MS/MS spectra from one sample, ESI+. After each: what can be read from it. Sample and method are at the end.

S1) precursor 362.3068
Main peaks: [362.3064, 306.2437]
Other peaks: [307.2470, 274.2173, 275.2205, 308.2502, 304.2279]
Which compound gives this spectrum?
Ion formula probably C23H40NO2+. (p = 0.71). RT 5.1 min.
Annotated peaks: 274.2173 C18H28NO+ loss of C5H12O; 306.2437 C19H32NO2+ loss of C4H8; 362.3064 precursor

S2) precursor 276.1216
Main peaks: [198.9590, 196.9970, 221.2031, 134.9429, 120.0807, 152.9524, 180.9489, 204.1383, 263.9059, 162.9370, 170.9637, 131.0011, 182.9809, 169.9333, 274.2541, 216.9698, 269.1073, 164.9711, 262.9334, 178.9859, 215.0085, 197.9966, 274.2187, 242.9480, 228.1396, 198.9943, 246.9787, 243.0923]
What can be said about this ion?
Fragments with one fitting formula: 120.0807 C8H10N+. RT 5.3 min.

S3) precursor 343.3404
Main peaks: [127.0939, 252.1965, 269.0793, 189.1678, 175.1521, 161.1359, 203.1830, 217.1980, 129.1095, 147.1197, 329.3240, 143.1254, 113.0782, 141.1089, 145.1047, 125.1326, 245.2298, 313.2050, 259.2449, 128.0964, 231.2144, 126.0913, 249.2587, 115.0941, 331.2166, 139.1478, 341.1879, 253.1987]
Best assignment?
Fragments with one fitting formula: 139.1478 C10H19+, 125.1326 C9H17+. RT 5.1 min.

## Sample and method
Species: Nocardia
Mass spectrometer: maXis
Preparation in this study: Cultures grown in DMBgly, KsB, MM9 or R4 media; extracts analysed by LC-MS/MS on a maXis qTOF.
Strain: IFM0406
Dataset: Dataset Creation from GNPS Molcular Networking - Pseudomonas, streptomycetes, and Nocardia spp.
